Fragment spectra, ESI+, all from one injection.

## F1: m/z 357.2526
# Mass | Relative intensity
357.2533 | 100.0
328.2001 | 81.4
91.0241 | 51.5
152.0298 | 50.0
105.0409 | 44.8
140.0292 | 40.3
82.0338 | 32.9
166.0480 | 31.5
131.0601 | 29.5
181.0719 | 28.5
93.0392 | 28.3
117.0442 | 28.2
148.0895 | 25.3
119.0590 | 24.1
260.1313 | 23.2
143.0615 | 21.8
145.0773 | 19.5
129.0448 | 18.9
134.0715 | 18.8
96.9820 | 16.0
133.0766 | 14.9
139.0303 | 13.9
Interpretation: Low-mass fragments fit 134.0715 C7H8N3+, 133.0766 C8H9N2+, 131.0601 C8H7N2+, 129.0448 C8H5N2+, 117.0442 C7H5N2+. Retention time: 2.4 min.

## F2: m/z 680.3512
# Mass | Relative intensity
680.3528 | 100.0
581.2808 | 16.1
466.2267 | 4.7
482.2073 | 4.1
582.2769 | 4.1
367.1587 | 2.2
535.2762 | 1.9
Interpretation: Ranked ion formulas (unconfirmed): C31H54NO15+ (score 0.37, explains 100%). Retention time: 2.8 min.

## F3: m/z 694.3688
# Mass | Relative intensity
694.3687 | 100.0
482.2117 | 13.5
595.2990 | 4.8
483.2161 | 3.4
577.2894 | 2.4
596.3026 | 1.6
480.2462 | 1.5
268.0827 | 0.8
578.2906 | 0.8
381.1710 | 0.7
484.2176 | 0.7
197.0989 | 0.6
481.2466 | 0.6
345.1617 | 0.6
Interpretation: [M+Na]+ of C36H53N3O9, probably palmyramide A, CCCC1OC(=O)C(C(C)C)N=C(O)C(C(C)C)N(C)C(=O)C2CCCN2C(=O)C(Cc2ccccc2)OC(=O)C(C)OC(=O)C1(C)C. Retention time: 3.3 min.
Fragment ions: 381.1710 C23H25O5+ | 480.2462 C25H35N3NaO5+ | 595.2990 C31H44N2NaO8+ (loss of C5H9NO) | 694.3687 precursor
Chance of each structure for C36H53N3O9 [M+Na]+: palmyramide A, CCCC1OC(=O)C(C(C)C)N=C(O)C(C(C)C)N(C)C(=O)C2CCCN2C(=O)C(Cc2ccccc2)OC(=O)C(C)OC(=O)C1(C)C 76% | none of these 24%

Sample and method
Organism: Moorena sp.
MS platform: impact HD
This injection: extract: dichloromethane-methanol (2:1); latitude and longitude as deposited: 14.28 S, 170.64 W; material: cyanobacterial biomass; setting: American Samoa
Study: Moorena bouillonii extracts
Accession: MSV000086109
